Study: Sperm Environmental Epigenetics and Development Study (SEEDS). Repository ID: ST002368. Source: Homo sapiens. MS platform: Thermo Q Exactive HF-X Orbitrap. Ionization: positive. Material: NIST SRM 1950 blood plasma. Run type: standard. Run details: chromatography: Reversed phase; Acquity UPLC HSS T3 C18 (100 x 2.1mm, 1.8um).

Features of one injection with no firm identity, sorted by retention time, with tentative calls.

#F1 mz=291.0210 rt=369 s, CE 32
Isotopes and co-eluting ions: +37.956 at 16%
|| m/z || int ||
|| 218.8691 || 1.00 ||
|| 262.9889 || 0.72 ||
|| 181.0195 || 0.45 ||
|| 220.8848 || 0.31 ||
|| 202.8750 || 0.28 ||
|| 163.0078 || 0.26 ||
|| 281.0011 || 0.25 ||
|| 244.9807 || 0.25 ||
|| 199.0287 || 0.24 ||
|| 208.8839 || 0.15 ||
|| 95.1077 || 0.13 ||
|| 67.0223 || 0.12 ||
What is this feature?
Reads as metal adduct ion. A better scan would help confirm this. Confidence 0.72.

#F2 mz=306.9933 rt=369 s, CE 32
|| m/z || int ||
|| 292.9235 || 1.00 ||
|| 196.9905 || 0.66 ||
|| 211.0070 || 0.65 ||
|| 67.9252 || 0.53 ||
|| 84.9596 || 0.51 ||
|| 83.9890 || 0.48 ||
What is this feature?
Probably not a sample metabolite as such: iron adduct ion, FeC12H12N2O2Cl+. A better scan would help confirm this. Confidence 0.81.

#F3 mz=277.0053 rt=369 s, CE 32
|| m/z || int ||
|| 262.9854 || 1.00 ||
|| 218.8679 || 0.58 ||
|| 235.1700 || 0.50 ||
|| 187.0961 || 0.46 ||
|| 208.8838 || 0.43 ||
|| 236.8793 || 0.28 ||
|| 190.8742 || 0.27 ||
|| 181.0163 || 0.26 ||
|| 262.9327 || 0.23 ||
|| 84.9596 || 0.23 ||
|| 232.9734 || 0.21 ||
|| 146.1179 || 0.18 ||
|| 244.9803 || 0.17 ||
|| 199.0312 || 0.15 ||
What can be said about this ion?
Reads as inorganic or metal-containing ion. Confidence 0.65. The spectrum may be mixed.

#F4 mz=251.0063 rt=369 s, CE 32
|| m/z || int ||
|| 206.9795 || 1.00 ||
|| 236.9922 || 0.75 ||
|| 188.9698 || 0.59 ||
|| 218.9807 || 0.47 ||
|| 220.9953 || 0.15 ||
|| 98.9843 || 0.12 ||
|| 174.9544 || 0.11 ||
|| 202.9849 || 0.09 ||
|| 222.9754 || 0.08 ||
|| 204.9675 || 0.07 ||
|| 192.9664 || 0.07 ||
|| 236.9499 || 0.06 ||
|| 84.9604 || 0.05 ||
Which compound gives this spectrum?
Reads as inorganic or metal-containing ion. Confidence 0.80.

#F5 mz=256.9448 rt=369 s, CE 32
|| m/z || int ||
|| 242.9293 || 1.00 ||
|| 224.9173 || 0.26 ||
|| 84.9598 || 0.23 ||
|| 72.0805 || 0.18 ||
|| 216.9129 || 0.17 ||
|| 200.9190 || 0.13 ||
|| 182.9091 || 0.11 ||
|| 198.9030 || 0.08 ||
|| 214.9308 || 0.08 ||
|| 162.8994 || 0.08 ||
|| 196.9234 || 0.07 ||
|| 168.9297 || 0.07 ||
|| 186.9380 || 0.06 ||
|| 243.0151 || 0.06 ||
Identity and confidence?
Reads as inorganic or metal-containing ion. Confidence 0.80.

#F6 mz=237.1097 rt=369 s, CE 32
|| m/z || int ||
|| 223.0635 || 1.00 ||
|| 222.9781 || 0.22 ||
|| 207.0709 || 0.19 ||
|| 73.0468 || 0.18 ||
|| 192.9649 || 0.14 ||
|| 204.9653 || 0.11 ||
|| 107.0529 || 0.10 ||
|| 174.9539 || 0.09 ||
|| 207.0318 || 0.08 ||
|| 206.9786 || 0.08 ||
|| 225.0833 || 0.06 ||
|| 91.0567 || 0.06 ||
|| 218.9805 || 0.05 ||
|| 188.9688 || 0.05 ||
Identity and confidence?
Reads as siloxane background ion. Confidence 0.95. The spectrum may be mixed.

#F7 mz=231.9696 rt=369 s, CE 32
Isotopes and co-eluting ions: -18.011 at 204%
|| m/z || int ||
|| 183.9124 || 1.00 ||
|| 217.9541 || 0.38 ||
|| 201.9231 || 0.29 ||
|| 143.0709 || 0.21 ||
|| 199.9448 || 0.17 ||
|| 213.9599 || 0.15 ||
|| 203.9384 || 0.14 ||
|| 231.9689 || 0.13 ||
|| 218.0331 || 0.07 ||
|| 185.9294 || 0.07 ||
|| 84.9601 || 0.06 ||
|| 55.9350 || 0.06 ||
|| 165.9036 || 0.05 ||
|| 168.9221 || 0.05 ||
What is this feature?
Reads as inorganic or metal-containing ion. Confidence 0.80.

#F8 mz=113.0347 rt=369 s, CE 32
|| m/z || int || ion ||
|| 113.0351 || 1.00 || precursor ||
|| 70.0289 || 0.20 || C3H4NO+ loss of HNCO ||
|| 96.0079 || 0.14 || C4H2NO2+ loss of NH3 ||
|| 99.0039 || 0.03 ||  ||
|| 69.0449 || 0.03 || C3H5N2+ loss of CO2 ||
|| 95.0247 || 0.02 || C4H3N2O+ loss of H2O ||
|| 95.0490 || 0.02 ||  ||
|| 67.0544 || 0.02 ||  ||
|| 68.0499 || 0.02 ||  ||
|| 86.0604 || 0.01 ||  ||
|| 67.0289 || 0.01 || C3H3N2+ loss of CH2O2 ||
|| 96.0454 || 0.01 ||  ||
|| 71.0493 || 0.01 ||  ||
|| 82.0278 || 0.01 ||  ||
Which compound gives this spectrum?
Tentatively Uracil, O=c1cc[nH]c(=O)[nH]1 (C4H4N2O2, [M+H]+). Confidence 0.66. The spectrum may be mixed.
Chance of each structure for C4H4N2O2 [M+H]+: Uracil, O=c1cc[nH]c(=O)[nH]1 0.66 | something else 0.34

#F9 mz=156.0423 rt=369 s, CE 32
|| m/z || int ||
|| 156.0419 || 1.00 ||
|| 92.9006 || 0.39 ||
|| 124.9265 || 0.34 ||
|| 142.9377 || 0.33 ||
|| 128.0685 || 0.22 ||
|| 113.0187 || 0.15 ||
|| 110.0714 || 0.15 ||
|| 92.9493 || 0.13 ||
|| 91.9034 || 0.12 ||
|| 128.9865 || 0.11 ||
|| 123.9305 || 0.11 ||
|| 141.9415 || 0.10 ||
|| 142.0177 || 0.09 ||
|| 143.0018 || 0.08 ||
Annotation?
Not annotated. The spectrum may be mixed.

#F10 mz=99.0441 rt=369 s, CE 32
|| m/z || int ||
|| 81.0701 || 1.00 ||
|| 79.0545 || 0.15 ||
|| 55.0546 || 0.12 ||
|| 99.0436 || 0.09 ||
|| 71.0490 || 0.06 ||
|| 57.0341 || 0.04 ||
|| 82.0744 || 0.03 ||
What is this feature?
Tentative composition C5H7O2+. A better scan would help confirm this. The spectrum may be mixed.

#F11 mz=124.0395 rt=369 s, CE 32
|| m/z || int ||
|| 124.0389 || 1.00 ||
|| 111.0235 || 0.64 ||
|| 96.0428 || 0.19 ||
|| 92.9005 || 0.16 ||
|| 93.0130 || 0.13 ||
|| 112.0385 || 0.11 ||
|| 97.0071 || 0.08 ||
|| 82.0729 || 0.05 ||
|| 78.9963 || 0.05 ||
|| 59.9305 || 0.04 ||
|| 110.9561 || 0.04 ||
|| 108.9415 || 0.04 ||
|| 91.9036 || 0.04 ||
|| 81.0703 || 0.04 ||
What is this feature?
Tentative composition C6H6NO2+. This spectrum alone may not be enough to confirm it. The spectrum may be mixed.

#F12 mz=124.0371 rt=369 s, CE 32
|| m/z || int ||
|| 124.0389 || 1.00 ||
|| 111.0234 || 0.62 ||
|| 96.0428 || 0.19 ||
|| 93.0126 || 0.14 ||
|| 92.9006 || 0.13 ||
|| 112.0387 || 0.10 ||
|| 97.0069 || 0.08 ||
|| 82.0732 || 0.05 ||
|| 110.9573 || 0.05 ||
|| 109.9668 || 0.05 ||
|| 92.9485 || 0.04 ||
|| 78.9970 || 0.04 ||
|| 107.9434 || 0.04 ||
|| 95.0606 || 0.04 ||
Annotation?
Precursor loses CO to 96.0428. The spectrum may be mixed.

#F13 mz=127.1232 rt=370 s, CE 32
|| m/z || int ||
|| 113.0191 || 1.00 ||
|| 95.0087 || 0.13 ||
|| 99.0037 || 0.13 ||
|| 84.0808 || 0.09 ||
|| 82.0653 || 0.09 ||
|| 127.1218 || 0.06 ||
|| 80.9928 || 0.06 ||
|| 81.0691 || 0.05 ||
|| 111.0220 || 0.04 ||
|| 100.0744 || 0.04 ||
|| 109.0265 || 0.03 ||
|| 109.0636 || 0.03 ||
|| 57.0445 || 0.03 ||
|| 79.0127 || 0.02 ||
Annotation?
Low-mass fragments fit 84.0808 C5H10N+, 82.0653 C5H8N+. The spectrum may be mixed.

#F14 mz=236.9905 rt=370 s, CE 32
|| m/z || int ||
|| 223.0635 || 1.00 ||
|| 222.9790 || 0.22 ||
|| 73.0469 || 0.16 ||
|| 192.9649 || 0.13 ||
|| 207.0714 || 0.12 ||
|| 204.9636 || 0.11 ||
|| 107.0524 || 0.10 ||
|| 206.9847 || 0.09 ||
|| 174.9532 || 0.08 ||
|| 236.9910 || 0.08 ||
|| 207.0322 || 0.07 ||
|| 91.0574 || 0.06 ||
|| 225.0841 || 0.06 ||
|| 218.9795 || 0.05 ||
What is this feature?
Reads as siloxane background ion. Confidence 0.95. The spectrum may be mixed.

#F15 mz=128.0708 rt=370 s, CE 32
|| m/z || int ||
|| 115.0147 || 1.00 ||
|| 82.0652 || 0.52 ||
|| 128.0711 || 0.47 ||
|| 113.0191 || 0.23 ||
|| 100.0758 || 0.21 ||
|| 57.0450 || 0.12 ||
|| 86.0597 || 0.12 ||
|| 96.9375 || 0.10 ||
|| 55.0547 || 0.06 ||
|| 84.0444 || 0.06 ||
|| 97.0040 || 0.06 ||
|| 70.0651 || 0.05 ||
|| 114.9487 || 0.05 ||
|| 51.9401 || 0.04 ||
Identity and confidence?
The ion is C6H10NO2+. The spectrum may be mixed.
